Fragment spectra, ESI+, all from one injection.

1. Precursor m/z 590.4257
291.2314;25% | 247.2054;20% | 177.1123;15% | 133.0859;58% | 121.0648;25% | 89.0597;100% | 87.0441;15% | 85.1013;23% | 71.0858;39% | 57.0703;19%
[M+NH4]+ of C31H56O9; a weak lead is CCCCCCCCCc1ccc(OCCOCCOCCOCCOCCOCCOCCOCCO)cc1 or something close to it. Estimated probability 0.52. Retention time: 7.7 min.
Structure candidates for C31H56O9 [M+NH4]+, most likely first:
0.30 CCCCCCCCCc1ccc(OCCOCCOCCOCCOCCOCCOCCOCCO)cc1
0.20 CCCCCCC(C)(C)c1ccc(OCCOCCOCCOCCOCCOCCOCCOCCO)cc1
0.50 none of these
Peaks:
291.2314 = C19H31O2+
247.2054 = C17H27O+
121.0648 = C8H9O+
87.0441 = C4H7O2+
85.1013 = C6H13+
71.0858 = C5H11+
57.0703 = C4H9+

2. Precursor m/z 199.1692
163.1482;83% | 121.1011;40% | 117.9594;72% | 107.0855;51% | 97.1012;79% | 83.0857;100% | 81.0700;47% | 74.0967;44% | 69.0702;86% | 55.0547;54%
[M+H]+ of C12H22O2; a weak lead is 5-Dodecanolide, CCCCCCCC1CCCC(=O)O1 or something close to it. Estimated probability 0.68. Retention time: 7.7 min.
Structure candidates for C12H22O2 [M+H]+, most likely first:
0.14 5-Dodecanolide, CCCCCCCC1CCCC(=O)O1
0.08 gamma-Dodecalactone, CCCCCCCCC1CCC(=O)O1
0.05 5-heptyl-3-methyloxolan-2-one, CCCCCCCC1CC(C)C(=O)O1
0.05 7-Hexyloxepan-2-one, CCCCCCC1CCCCC(=O)O1
0.68 none of these
Peaks:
163.1482 = C12H19+ loss of 2 H2O
121.1011 = C9H13+ loss of C3H10O2
107.0855 = C8H11+ loss of C4H12O2
97.1012 = C7H13+
83.0857 = C6H11+
81.0700 = C6H9+
69.0702 = C5H9+
55.0547 = C4H7+

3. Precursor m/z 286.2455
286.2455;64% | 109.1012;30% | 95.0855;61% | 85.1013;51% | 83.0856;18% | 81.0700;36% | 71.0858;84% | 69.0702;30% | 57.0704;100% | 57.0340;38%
Best ion formula, uncertain: C17H33O3+. What was isolated is the M+1 isotope of that ion. Estimated probability 0.87. Retention time: 7.7 min.

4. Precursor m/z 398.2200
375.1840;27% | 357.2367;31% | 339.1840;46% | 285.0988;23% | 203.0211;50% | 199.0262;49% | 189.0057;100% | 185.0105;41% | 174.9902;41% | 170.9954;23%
No formula scored well. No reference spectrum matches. Retention time: 7.7 min.

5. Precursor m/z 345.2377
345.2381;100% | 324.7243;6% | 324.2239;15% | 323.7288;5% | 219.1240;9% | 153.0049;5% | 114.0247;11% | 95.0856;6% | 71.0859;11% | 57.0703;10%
By mass alone: 95.0856 C7H11+, 71.0859 C5H11+, 57.0703 C4H9+. No formula scored well. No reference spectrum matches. Retention time: 7.7 min.

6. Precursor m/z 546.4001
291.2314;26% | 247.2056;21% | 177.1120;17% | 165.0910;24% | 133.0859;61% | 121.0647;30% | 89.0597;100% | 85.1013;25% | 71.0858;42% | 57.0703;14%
[M+NH4]+ of C29H52O8; a weak lead is CCCCCCCCCc1ccc(OCCOCCOCCOCCOCCOCCOCCO)cc1 or something close to it. Estimated probability 0.52. Retention time: 7.7 min.
Structure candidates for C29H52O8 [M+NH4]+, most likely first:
0.22 CCCCCCCCCc1ccc(OCCOCCOCCOCCOCCOCCOCCO)cc1
0.18 CCCCCCC(C)(C)c1ccc(OCCOCCOCCOCCOCCOCCOCCO)cc1
0.60 none of these
Peaks:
291.2314 = C19H31O2+
247.2056 = C17H27O+
165.0910 = C10H13O2+
121.0647 = C8H9O+
85.1013 = C6H13+
71.0858 = C5H11+
57.0703 = C4H9+

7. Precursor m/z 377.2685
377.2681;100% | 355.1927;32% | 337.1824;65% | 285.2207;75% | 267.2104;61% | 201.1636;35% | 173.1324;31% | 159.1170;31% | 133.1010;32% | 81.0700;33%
Probably MG 20:5, C23H36O4, as [M+H]+. Estimated probability 0.79. Retention time: 7.7 min.
Peaks:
377.2681 = precursor
285.2207 = C20H29O+ loss of C3H8O3
267.2104 = C20H27+
201.1636 = C15H21+
173.1324 = C13H17+
159.1170 = C12H15+
133.1010 = C10H13+
81.0700 = C6H9+

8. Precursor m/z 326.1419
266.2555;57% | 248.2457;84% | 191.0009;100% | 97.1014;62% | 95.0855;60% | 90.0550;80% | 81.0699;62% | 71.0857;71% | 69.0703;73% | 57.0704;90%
By mass alone: 97.1014 C7H13+, 95.0855 C7H11+, 90.0550 C3H8NO2+, 81.0699 C6H9+, 71.0857 C5H11+, 69.0703 C5H9+, 57.0704 C4H9+. No formula scored well. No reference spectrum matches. Retention time: 7.7 min.

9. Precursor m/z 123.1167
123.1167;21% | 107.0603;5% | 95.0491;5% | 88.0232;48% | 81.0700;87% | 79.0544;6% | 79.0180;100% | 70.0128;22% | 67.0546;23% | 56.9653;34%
Best ion formula, uncertain: C9H15+. Much of the strong signal is not assigned to this ion. Retention time: 7.7 min.

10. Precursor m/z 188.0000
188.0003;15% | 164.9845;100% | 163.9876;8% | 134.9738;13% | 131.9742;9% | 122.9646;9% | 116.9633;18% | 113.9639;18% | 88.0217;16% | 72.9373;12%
Likely inorganic or metal-containing ion. Estimated probability 0.80. Retention time: 7.8 min.

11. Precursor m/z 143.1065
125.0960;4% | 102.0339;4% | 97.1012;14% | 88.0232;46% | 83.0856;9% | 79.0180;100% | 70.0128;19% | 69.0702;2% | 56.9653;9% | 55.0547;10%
Ion C8H15O2+, likely [M+H]+ of C8H14O2; structure open. Much of the strong signal is not assigned to this ion. Retention time: 7.8 min.

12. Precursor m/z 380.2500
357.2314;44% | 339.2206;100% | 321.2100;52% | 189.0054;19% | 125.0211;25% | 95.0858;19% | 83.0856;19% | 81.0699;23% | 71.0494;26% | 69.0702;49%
By mass alone: 95.0858 C7H11+, 83.0856 C6H11+, 81.0699 C6H9+, 71.0494 C4H7O+, 69.0702 C5H9+. No formula scored well. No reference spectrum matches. Retention time: 7.8 min.

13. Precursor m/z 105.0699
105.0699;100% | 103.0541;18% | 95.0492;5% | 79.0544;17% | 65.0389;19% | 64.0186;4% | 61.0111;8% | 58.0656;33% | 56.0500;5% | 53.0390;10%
The ion is C8H9+. Retention time: 7.8 min.

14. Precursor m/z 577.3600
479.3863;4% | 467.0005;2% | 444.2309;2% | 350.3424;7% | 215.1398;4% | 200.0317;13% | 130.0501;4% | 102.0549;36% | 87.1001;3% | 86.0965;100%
By mass alone: 102.0549 C4H8NO2+, 86.0965 C5H12N+. Commonly read as 86.0965 (leucine or isoleucine immonium), though other structures fit. Ranked ion formulas (unconfirmed): C28H54N2O8P+ (77% of fragment height); C30H49N4O7+ (71% of fragment height). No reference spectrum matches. Retention time: 7.8 min.

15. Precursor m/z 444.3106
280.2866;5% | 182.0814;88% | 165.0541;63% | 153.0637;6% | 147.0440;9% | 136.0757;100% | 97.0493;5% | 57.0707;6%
A weak lead: FA 18:2 amide of tyrosine, C27H41NO4, [M+H]+. Estimated probability 0.59. Retention time: 7.8 min.
Peaks:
182.0814 = C9H12NO3+
165.0541 = C9H9O3+
147.0440 = C9H7O2+
136.0757 = C8H10NO+
57.0707 = C4H9+

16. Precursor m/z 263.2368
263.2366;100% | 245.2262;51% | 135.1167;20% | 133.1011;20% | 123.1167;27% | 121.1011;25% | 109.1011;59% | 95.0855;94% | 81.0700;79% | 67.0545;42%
The ion is C18H31O+. Class: Fatty Acyls. Estimated probability 1.00. Retention time: 7.8 min.
Peaks:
263.2366 = precursor
245.2262 = C18H29+ loss of H2O
135.1167 = C10H15+
133.1011 = C10H13+
123.1167 = C9H15+
121.1011 = C9H13+
109.1011 = C8H13+
95.0855 = C7H11+
81.0700 = C6H9+
67.0545 = C5H7+

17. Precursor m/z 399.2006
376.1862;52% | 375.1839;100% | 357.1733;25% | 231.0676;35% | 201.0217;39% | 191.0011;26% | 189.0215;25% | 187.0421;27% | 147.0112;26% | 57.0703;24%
By mass alone: 57.0703 C4H9+. No formula scored well. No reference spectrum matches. Retention time: 7.8 min.

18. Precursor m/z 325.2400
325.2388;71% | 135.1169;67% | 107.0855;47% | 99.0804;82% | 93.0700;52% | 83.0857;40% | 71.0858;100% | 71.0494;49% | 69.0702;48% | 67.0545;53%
By mass alone: 135.1169 C10H15+, 107.0855 C8H11+, 99.0804 C6H11O+, 93.0700 C7H9+, 83.0857 C6H11+, 71.0858 C5H11+, 71.0494 C4H7O+, 69.0702 C5H9+, 67.0545 C5H7+. No formula scored well. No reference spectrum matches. Retention time: 7.8 min.

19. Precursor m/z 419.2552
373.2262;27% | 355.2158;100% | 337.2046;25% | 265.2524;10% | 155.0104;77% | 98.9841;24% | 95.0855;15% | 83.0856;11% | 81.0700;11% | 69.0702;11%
The ion is C21H40O6P+. This scan alone may not settle the call. Much of the strong signal is not assigned to this ion. Retention time: 7.9 min.

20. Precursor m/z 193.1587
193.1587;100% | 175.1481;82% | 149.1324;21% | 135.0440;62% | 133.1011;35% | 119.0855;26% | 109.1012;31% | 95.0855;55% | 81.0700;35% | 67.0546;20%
Ion C13H21O+, likely [M+H]+ of C13H20O; structure open. Estimated probability 0.80. Retention time: 7.9 min.
Peaks:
193.1587 = precursor
175.1481 = C13H19+ loss of H2O
149.1324 = C11H17+ loss of C2H4O
133.1011 = C10H13+ loss of C3H8O
119.0855 = C9H11+ loss of C4H10O
109.1012 = C8H13+ loss of C5H8O
95.0855 = C7H11+ loss of C6H10O
81.0700 = C6H9+
67.0546 = C5H7+

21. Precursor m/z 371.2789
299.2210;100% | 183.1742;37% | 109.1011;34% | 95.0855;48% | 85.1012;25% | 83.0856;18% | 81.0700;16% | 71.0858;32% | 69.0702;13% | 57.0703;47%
Best ion formula, uncertain: C21H39O5+. Retention time: 7.9 min.
Peaks:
299.2210 = C17H31O4+ loss of C4H8O
183.1742 = C12H23O+
109.1011 = C8H13+
95.0855 = C7H11+
85.1012 = C6H13+
83.0856 = C6H11+
81.0700 = C6H9+
71.0858 = C5H11+
69.0702 = C5H9+
57.0703 = C4H9+

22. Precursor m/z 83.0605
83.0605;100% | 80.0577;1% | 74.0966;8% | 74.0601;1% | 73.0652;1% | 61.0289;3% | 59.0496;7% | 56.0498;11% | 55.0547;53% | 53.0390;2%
Ion C4H7N2+, likely [M+H]+ of C4H6N2; structure open. Retention time: 7.9 min.

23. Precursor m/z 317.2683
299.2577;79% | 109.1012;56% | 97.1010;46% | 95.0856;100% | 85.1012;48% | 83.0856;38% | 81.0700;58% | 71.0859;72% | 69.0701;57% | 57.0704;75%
A weak lead: MG 15:0, C18H36O4, [M+H]+. Estimated probability 0.67. Retention time: 7.9 min.
Peaks:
299.2577 = C18H35O3+ loss of H2O
109.1012 = C8H13+
97.1010 = C7H13+
95.0856 = C7H11+
85.1012 = C6H13+
83.0856 = C6H11+
81.0700 = C6H9+
71.0859 = C5H11+
69.0701 = C5H9+
57.0704 = C4H9+

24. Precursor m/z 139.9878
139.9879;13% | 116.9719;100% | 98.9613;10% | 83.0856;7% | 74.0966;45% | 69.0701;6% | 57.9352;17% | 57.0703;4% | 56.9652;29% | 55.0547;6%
No formula scored well. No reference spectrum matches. Retention time: 7.9 min.

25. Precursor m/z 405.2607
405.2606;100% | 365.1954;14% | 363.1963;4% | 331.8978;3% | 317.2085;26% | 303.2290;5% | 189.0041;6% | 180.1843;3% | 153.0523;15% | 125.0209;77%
Best ion formula, uncertain: C22H38NaO5+. Estimated probability 0.63. Retention time: 7.9 min.
Peaks:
405.2606 = precursor
317.2085 = C18H30NaO3+ loss of C4H8O2
303.2290 = C18H32NaO2+
153.0523 = C6H10NaO3+
125.0209 = C4H6NaO3+

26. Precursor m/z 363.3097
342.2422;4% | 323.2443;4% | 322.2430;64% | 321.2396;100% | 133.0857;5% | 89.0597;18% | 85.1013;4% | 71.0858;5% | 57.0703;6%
The ion is C20H43O5+. Much of the strong signal is not assigned to this ion. Retention time: 7.9 min.

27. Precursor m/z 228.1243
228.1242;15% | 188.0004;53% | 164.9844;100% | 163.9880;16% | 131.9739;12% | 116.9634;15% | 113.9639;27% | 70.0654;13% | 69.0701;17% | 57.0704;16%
By mass alone: 70.0654 C4H8N+, 69.0701 C5H9+, 57.0704 C4H9+. No formula scored well. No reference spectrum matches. Retention time: 7.9 min.

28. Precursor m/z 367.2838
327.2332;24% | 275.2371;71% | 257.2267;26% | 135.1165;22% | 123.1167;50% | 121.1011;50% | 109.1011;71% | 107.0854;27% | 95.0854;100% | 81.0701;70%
A weak lead: MG 19:3, C22H38O4, [M+H]+. Estimated probability 0.56. Retention time: 8.0 min.
Peaks:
275.2371 = C19H31O+ loss of C3H8O3
257.2267 = C19H29+
135.1165 = C10H15+
123.1167 = C9H15+
121.1011 = C9H13+
109.1011 = C8H13+
107.0854 = C8H11+
95.0854 = C7H11+
81.0701 = C6H9+

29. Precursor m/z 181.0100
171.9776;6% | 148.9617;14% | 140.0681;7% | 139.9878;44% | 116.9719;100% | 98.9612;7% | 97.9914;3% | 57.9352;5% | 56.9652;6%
Likely inorganic or metal-containing ion. Estimated probability 0.80. Retention time: 8.0 min.

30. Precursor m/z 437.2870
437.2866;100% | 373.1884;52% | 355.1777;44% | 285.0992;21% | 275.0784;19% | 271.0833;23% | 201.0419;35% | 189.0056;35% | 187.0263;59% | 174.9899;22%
The ion is C23H42NaO6+. This ion alone may not settle the call. Much of the strong signal is not assigned to this ion. Retention time: 8.0 min.

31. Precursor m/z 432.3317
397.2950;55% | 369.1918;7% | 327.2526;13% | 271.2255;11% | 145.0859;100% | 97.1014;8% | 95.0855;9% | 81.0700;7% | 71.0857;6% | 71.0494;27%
Best ion formula, uncertain: C23H46NO6+. Retention time: 8.0 min.
Peaks:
397.2950 = C23H41O5+ loss of H2O + NH3
327.2526 = C19H35O4+
145.0859 = C7H13O3+
97.1014 = C7H13+
95.0855 = C7H11+
81.0700 = C6H9+
71.0857 = C5H11+
71.0494 = C4H7O+

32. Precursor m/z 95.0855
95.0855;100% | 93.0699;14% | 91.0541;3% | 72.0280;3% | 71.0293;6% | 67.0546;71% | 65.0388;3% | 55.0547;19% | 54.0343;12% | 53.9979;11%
The ion is C7H11+. This scan alone may not settle the call. Estimated probability 0.93. Retention time: 8.0 min.
Peaks:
95.0855 = precursor
67.0546 = C5H7+ loss of C2H4
55.0547 = C4H7+ loss of C3H4

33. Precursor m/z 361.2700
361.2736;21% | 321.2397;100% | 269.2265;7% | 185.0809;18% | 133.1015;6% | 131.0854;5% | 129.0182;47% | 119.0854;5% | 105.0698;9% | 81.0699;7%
By mass alone: 133.1015 C10H13+, 131.0854 C10H11+, 119.0854 C9H11+, 105.0698 C8H9+, 81.0699 C6H9+. No formula scored well. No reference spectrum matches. Retention time: 8.0 min.

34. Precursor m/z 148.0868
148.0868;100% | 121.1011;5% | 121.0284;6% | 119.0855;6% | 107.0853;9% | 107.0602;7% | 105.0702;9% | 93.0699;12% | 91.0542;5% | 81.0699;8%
The ion is C8H10N3+. Retention time: 8.0 min.

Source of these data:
Organism or sample type: Escherichia coli
Mass spectrometer: Q Exactive
Study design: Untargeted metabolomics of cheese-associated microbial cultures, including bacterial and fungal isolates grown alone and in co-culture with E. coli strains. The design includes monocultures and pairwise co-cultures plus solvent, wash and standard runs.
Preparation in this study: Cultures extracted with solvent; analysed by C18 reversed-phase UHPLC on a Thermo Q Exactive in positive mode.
Method: C18 RP-UHPLC positive, Q Exactive
Data set: cheese cultures - Jan 2018
